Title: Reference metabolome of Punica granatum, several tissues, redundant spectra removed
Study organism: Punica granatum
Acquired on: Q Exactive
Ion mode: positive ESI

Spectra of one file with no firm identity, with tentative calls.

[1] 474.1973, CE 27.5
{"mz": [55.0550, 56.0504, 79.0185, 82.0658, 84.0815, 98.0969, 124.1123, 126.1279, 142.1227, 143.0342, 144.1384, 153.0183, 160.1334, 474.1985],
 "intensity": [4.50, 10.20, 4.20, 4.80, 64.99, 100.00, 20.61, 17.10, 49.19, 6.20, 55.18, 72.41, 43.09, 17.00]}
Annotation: Fragments with one fitting formula: 160.1334 C8H18NO2+, 144.1384 C8H18NO+, 143.0342 C6H7O4+, 142.1227 C8H16NO+, 126.1279 C8H16N+, 124.1123 C8H14N+, 98.0969 C6H12N+. Formula: undetermined. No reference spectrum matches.

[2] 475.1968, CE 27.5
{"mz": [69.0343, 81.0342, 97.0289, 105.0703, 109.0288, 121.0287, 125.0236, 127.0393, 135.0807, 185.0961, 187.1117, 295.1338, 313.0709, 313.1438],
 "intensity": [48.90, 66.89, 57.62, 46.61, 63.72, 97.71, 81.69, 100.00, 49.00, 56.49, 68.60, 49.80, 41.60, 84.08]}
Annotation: Precursor loses C6H10O5 to 313.1438, C6H12O6 to 295.1338. Fragments with one fitting formula: 135.0807 C9H11O+, 127.0393 C6H7O3+, 125.0236 C6H5O3+, 109.0288 C6H5O2+, 105.0703 C8H9+, 97.0289 C5H5O2+. Formula: undetermined. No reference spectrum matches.

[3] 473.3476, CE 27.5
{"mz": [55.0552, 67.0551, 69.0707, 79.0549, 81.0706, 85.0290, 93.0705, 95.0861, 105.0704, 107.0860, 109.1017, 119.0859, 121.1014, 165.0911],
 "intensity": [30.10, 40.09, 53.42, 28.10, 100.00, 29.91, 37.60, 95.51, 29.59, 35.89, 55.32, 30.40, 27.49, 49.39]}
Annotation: Fragments with one fitting formula: 121.1014 C9H13+, 119.0859 C9H11+, 109.1017 C8H13+, 107.0860 C8H11+, 105.0704 C8H9+, 95.0861 C7H11+, 93.0705 C7H9+, 85.0290 C4H5O2+. Formula: undetermined. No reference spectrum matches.

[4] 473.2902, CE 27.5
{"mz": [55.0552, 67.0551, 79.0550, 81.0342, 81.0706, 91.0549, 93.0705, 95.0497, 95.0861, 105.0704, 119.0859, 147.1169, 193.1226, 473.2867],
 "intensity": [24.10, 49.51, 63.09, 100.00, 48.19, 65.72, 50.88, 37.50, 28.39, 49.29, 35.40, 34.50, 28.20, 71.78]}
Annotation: Fragments with one fitting formula: 147.1169 C11H15+, 119.0859 C9H11+, 105.0704 C8H9+, 95.0861 C7H11+, 95.0497 C6H7O+, 93.0705 C7H9+, 91.0549 C7H7+. Possible markers: 91.0549 (benzyl or tropylium). Formula: undetermined. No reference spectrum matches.

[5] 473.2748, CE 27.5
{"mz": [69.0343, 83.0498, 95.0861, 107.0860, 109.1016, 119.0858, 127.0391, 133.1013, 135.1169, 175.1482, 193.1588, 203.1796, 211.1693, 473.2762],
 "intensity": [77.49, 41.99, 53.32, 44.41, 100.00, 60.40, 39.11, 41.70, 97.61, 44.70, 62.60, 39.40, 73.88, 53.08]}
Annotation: Ion C24H41O9+, likely [M+H]+ of C24H40O9; structure open.
Assigned peaks: 69.0343: C4H5O+; 83.0498: C5H7O+; 95.0861: C7H11+; 107.0860: C8H11+; 109.1016: C8H13+; 119.0858: C9H11+; 127.0391: C6H7O3+; 133.1013: C10H13+; 135.1169: C10H15+; 175.1482: C13H19+; 193.1588: C13H21O+; 203.1796: C15H23+; 211.1693: C13H23O2+; 473.2762: C24H41O9+ (precursor)

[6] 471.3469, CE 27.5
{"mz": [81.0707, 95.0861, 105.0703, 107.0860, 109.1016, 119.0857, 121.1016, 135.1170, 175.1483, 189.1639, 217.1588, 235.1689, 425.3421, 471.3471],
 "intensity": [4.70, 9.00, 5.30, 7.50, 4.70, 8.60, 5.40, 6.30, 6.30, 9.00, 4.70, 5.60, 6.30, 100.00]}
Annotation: Likely enoxolone, CC1(C(=O)O)CCC2(C)CCC3(C)C(=CC(=O)C4C5(C)CCC(O)C(C)(C)C5CCC43C)C2C1 (C30H46O4, [M+H]+). Likely class: Prenol lipids.
Assigned peaks: 81.0707: C6H9+; 95.0861: C7H11+; 105.0703: C8H9+; 107.0860: C8H11+; 109.1016: C8H13+; 119.0857: C9H11+; 121.1016: C9H13+; 135.1170: C10H15+; 175.1483: C13H19+; 189.1639: C14H21+; 217.1588: C15H21O+; 235.1689: C15H23O2+; 425.3421: C29H45O2+; 471.3471: C30H47O4+ (precursor)
Structure candidates for C30H46O4 [M+H]+, most likely first: enoxolone, CC1(C(=O)O)CCC2(C)CCC3(C)C(=CC(=O)C4C5(C)CCC(O)C(C)(C)C5CCC43C)C2C1, p=86%; not listed, p=14%

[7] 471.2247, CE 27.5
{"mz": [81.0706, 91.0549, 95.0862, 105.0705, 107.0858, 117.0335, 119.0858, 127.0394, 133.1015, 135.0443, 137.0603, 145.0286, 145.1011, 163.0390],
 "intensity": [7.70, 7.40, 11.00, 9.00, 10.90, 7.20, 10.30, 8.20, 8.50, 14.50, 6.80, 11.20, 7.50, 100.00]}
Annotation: Fragments with one fitting formula: 145.1011 C11H13+, 137.0603 C8H9O2+, 133.1015 C10H13+, 127.0394 C6H7O3+, 119.0858 C9H11+, 107.0858 C8H11+, 105.0705 C8H9+, 95.0862 C7H11+. Formula: undetermined. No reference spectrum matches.

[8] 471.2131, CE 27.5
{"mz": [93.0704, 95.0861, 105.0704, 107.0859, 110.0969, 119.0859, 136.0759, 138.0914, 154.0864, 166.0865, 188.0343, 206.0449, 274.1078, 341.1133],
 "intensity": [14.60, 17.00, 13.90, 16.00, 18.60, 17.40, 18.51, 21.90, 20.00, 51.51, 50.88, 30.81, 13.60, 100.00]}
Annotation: Tentative formulas, best first: C25H31N2O7+ 0.58. If right, neutral C25H30N2O7, [M+H]+. Under C25H31N2O7+: peaks explained: 341.1133 C18H17N2O5+, 274.1078 C15H16NO4+, 206.0449 C10H8NO4+, 188.0343 C10H6NO3+, 166.0865 C9H12NO2+, 154.0864 C8H12NO2+, 138.0914 C8H12NO+, 136.0759 C8H10NO+, 119.0859 C9H11+, 110.0969 C7H12N+, 107.0859 C8H11+, 105.0704 C8H9+, 95.0861 C7H11+, 93.0704 C7H9+. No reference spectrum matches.

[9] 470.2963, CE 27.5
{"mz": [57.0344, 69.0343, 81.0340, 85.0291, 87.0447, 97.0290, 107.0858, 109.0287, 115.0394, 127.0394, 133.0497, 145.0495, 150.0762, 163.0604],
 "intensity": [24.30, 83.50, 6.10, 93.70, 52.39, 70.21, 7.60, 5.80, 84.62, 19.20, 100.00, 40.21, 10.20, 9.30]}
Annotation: Ion C21H44NO10+, likely [M+NH4]+ of C21H40O10; structure open. Likely class: Fatty Acyls.
Assigned peaks: 57.0344: C3H5O+; 69.0343: C4H5O+; 81.0340: C5H5O+; 85.0291: C4H5O2+; 87.0447: C4H7O2+; 97.0290: C5H5O2+; 107.0858: C8H11+; 109.0287: C6H5O2+; 115.0394: C5H7O3+; 127.0394: C6H7O3+; 133.0497: C5H9O4+; 145.0495: C6H9O4+; 150.0762: C5H12NO4+; 163.0604: C6H11O5+

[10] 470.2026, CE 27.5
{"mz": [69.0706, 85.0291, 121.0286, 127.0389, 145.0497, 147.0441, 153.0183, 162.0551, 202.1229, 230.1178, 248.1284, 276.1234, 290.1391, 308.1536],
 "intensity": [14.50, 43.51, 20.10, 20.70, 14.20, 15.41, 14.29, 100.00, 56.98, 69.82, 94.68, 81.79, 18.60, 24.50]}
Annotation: Best ion formula, uncertain: C22H32NO10+.
Assigned peaks: 69.0706: C5H9+; 85.0291: C4H5O2+; 121.0286: C7H5O2+; 127.0389: C6H7O3+; 145.0497: C6H9O4+; 147.0441: C9H7O2+; 153.0183: C7H5O4+; 162.0551: C9H8NO2+; 202.1229: C13H16NO+; 230.1178: C14H16NO2+; 248.1284: C14H18NO3+; 276.1234: C15H18NO4+; 290.1391: C16H20NO4+

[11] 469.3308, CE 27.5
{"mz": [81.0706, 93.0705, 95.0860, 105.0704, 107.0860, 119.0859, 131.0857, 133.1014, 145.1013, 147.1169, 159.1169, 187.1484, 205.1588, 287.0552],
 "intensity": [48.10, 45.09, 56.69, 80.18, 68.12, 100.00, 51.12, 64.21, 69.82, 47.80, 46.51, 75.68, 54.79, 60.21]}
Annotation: Fragments with one fitting formula: 159.1169 C12H15+, 147.1169 C11H15+, 145.1013 C11H13+, 133.1014 C10H13+, 131.0857 C10H11+, 119.0859 C9H11+, 107.0860 C8H11+, 105.0704 C8H9+, 95.0860 C7H11+, 93.0705 C7H9+. Tentative formulas, best first: C22H49N2O6S+ 0.09. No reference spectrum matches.

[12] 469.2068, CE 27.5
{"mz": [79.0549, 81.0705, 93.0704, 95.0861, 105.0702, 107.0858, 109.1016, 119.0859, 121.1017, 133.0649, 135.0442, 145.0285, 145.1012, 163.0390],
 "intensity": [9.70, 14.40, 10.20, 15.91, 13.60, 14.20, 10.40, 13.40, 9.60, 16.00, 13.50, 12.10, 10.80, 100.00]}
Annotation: Best ion formula, uncertain: C23H33O10+. The call may need more than this one scan.
Assigned peaks: 79.0549: C6H7+; 81.0705: C6H9+; 93.0704: C7H9+; 95.0861: C7H11+; 105.0702: C8H9+; 107.0858: C8H11+; 109.1016: C8H13+; 119.0859: C9H11+; 121.1017: C9H13+; 133.0649: C9H9O+; 135.0442: C8H7O2+; 145.0285: C9H5O2+; 145.1012: C11H13+; 163.0390: C9H7O3+

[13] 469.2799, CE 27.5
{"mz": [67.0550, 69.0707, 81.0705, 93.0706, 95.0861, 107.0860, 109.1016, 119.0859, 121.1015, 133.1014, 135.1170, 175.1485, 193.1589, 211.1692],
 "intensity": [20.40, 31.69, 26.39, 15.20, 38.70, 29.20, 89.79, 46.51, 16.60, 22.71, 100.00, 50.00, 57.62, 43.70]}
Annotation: Tentative formulas, best first: C25H41O8+ 0.65. Under C25H41O8+: fragment formulas: 211.1692 C13H23O2+, 193.1589 C13H21O+, 175.1485 C13H19+, 135.1170 C10H15+, 133.1014 C10H13+, 121.1015 C9H13+, 119.0859 C9H11+, 109.1016 C8H13+, 107.0860 C8H11+, 95.0861 C7H11+, 93.0706 C7H9+, 81.0705 C6H9+, 69.0707 C5H9+, 67.0550 C5H7+. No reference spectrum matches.

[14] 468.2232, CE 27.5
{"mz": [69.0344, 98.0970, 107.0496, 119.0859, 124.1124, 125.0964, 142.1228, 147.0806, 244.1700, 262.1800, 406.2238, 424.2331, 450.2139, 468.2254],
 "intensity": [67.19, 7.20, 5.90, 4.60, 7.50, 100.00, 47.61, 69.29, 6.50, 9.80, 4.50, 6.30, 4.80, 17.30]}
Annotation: Best ion formula, uncertain: C23H34NO9+.
Assigned peaks: 69.0344: C4H5O+; 107.0496: C7H7O+; 119.0859: C9H11+; 125.0964: C8H13O+; 147.0806: C10H11O+; 244.1700: C16H22NO+; 262.1800: C16H24NO2+; 406.2238: C22H32NO6+; 424.2331: C22H34NO7+; 450.2139: C23H32NO8+; 468.2254: C23H34NO9+ (precursor)

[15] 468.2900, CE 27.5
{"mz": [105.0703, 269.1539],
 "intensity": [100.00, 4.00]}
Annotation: Ion C32H38NO2+, likely [M+NH4]+ of C32H34O2; structure open.
Assigned peaks: 105.0703: C8H9+; 269.1539: C18H21O2+

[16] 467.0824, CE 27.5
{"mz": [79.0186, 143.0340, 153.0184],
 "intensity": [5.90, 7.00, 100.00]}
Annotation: [M+H-H2O]+ of C20H20O14; a weak lead is O=C(OCC1OC(OC(=O)c2cc(O)c(O)c(O)c2)C(O)C(O)C1O)c1cc(O)c(O)c(O)c1 or something close to it. Likely class: Benzene and substituted derivatives.
Assigned peaks: 79.0186: C5H3O+; 143.0340: C6H7O4+; 153.0184: C7H5O4+
Structure candidates for C20H20O14 [M+H-H2O]+, most likely first: Hamamelitannin, O=C(OCC1OC(O)C(O)(COC(=O)c2cc(O)c(O)c(O)c2)C1O)c1cc(O)c(O)c(O)c1, p=10%; O=C(OCC1OC(O)C(OC(=O)c2cc(O)c(O)c(O)c2)C(O)C1O)c1cc(O)c(O)c(O)c1, p=9%; O=C(OCC1OC(OC(=O)c2cc(O)c(O)c(O)c2)C(O)C(O)C1O)c1cc(O)c(O)c(O)c1, p=8%; O=CC(O)C(O)C(OC(=O)c1cc(O)c(O)c(O)c1)C(O)COC(=O)c1cc(O)c(O)c(O)c1, p=6%; O=C(OCC1OC(O)C(O)C(OC(=O)c2cc(O)c(O)c(O)c2)C1O)c1cc(O)c(O)c(O)c1, p=4%; not listed, p=63%

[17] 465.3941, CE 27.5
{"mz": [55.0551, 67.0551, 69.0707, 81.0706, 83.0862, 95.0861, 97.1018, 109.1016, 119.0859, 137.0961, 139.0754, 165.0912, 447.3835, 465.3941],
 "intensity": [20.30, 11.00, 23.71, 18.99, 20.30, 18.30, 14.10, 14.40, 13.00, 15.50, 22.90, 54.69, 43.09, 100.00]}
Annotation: Ion C29H53O4+, likely [M+H]+ of C29H52O4; structure open.
Assigned peaks: 55.0551: C4H7+; 67.0551: C5H7+; 69.0707: C5H9+; 81.0706: C6H9+; 83.0862: C6H11+; 95.0861: C7H11+; 97.1018: C7H13+; 109.1016: C8H13+; 119.0859: C9H11+; 137.0961: C9H13O+; 139.0754: C8H11O2+; 165.0912: C10H13O2+; 447.3835: C29H51O3+; 465.3941: C29H53O4+ (precursor)
Structure candidates for C29H52O4 [M+H]+, most likely first: CC1=C(C)C(O)(C(C)O)C2(CCC(C)(CCCC(C)CCCC(C)CCCC(C)C)O2)C1=O (in silico), p=11%; not listed, p=89%

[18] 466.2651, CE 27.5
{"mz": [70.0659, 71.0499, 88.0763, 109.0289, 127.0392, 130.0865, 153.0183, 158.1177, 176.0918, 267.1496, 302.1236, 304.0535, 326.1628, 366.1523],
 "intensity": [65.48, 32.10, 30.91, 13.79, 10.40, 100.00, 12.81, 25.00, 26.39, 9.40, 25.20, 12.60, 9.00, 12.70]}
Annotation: Fragments with one fitting formula: 158.1177 C8H16NO2+, 130.0865 C6H12NO2+, 127.0392 C6H7O3+, 109.0289 C6H5O2+. Formula: undetermined. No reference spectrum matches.

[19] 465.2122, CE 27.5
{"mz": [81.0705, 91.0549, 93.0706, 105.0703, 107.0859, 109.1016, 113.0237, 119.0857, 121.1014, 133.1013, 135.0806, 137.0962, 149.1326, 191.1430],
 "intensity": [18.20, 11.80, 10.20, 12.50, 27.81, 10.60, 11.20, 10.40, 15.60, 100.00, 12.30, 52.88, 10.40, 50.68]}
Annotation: Best ion formula, uncertain: C24H33O9+.
Assigned peaks: 81.0705: C6H9+; 91.0549: C7H7+; 93.0706: C7H9+; 105.0703: C8H9+; 107.0859: C8H11+; 109.1016: C8H13+; 113.0237: C5H5O3+; 119.0857: C9H11+; 121.1014: C9H13+; 133.1013: C10H13+; 135.0806: C9H11O+; 137.0962: C9H13O+; 149.1326: C11H17+; 191.1430: C13H19O+

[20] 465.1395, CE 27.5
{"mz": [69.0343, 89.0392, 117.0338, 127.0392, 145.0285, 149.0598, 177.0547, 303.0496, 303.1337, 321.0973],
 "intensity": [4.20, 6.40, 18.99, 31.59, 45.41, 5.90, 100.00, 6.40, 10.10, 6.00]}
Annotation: [M+H]+ of C22H24O11; a weak lead is COc1cc(C=CC(=O)OCC2OC(Oc3c(C)occc3=O)C(O)C(O)C2O)ccc1O or something close to it. Likely class: Cinnamic acids and derivatives.
Assigned peaks: 69.0343: C4H5O+; 89.0392: C7H5+; 117.0338: C8H5O+; 127.0392: C6H7O3+; 145.0285: C9H5O2+; 149.0598: C9H9O2+; 177.0547: C10H9O3+; 303.0496: C15H11O7+; 321.0973: C16H17O7+
Structure candidates for C22H24O11 [M+H]+, most likely first: COc1cc(C=CC(=O)OCC2OC(Oc3c(C)occc3=O)C(O)C(O)C2O)ccc1O, p=39%; not listed, p=61%

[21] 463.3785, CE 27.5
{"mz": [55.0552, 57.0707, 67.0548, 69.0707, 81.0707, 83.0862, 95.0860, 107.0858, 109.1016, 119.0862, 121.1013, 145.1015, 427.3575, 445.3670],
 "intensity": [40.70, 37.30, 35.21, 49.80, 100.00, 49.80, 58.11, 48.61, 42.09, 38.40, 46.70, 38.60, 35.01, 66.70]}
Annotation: Ion C29H51O4+, likely [M+H]+ of C29H50O4; structure open.
Assigned peaks: 55.0552: C4H7+; 57.0707: C4H9+; 67.0548: C5H7+; 69.0707: C5H9+; 81.0707: C6H9+; 83.0862: C6H11+; 95.0860: C7H11+; 107.0858: C8H11+; 109.1016: C8H13+; 119.0862: C9H11+; 121.1013: C9H13+; 145.1015: C11H13+; 427.3575: C29H47O2+

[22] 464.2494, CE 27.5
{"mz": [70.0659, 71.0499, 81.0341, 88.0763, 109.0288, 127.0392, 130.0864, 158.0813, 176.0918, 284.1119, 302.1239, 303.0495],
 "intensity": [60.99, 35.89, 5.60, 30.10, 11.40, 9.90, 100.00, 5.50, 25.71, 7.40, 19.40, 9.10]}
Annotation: Fragments with one fitting formula: 158.0813 C7H12NO3+, 130.0864 C6H12NO2+, 127.0392 C6H7O3+, 109.0288 C6H5O2+. Formula: undetermined. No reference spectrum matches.

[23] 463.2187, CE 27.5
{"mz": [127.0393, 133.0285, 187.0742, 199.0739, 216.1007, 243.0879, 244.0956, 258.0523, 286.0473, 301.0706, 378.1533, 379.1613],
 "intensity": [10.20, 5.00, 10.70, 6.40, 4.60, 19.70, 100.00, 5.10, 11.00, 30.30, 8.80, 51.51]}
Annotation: Fragments with one fitting formula: 127.0393 C6H7O3+. Tentative formulas, best first: C22H31N4O7+ 0.31. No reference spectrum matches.

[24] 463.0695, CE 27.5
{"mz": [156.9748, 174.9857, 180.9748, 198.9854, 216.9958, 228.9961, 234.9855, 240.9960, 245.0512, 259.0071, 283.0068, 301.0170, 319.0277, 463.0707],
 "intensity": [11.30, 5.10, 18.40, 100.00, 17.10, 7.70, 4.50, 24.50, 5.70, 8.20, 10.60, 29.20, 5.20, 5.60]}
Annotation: Precursor loses C6H10O5 to 301.0170, C6H12O6 to 283.0068. Tentative formulas, best first: C15H20NaO15+ 0.28. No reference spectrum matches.

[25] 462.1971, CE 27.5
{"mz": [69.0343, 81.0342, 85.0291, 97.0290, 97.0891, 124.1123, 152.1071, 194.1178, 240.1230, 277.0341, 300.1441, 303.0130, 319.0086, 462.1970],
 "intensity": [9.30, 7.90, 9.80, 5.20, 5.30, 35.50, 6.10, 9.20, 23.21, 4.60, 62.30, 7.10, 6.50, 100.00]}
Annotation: Best ion formula, uncertain: C20H32NO11+.
Assigned peaks: 69.0343: C4H5O+; 81.0342: C5H5O+; 85.0291: C4H5O2+; 97.0290: C5H5O2+; 124.1123: C8H14N+; 152.1071: C9H14NO+; 194.1178: C11H16NO2+; 240.1230: C12H18NO4+; 300.1441: C14H22NO6+; 462.1970: C20H32NO11+ (precursor)

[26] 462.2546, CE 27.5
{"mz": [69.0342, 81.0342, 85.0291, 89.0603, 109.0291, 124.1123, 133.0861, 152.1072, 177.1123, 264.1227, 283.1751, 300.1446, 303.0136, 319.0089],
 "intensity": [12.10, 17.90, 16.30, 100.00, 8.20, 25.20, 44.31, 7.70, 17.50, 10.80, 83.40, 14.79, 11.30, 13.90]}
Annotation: Fragments with one fitting formula: 152.1072 C9H14NO+, 133.0861 C6H13O3+, 124.1123 C8H14N+, 89.0603 C4H9O2+. Possible markers: 133.0861 (polyethylene glycol unit), 89.0603 (polyethylene glycol unit). Tentative formulas, best first: C18H40NO12+ 0.28. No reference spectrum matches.

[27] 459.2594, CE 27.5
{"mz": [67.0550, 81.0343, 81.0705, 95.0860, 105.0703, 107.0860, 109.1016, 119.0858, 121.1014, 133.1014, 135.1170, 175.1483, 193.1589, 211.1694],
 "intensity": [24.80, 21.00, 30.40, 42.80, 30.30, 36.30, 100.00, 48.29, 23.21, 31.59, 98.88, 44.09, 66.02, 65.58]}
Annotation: Tentative formulas, best first: C23H39O9+ 0.78. Under C23H39O9+: peaks explained: 211.1694 C13H23O2+, 193.1589 C13H21O+, 175.1483 C13H19+, 135.1170 C10H15+, 133.1014 C10H13+, 121.1014 C9H13+, 119.0858 C9H11+, 109.1016 C8H13+, 107.0860 C8H11+, 105.0703 C8H9+, 95.0860 C7H11+, 81.0705 C6H9+, 81.0343 C5H5O+, 67.0550 C5H7+. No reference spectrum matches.

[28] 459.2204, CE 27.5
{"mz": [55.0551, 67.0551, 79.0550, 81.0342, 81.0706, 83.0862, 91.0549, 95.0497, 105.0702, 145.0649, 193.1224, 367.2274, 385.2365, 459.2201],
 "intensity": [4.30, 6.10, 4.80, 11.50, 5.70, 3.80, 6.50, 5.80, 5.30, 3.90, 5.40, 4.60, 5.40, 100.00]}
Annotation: Fragments with one fitting formula: 105.0702 C8H9+, 95.0497 C6H7O+. Formula: undetermined. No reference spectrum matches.

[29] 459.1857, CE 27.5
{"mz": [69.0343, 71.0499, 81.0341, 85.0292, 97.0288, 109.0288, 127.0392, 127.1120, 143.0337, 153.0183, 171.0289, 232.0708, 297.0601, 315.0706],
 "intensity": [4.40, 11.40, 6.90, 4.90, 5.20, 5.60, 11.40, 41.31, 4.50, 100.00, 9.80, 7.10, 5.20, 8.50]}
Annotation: Fragments with one fitting formula: 171.0289 C7H7O5+, 127.1120 C8H15O+, 127.0392 C6H7O3+, 109.0288 C6H5O2+, 97.0288 C5H5O2+, 81.0341 C5H5O+. Formula: undetermined. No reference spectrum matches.
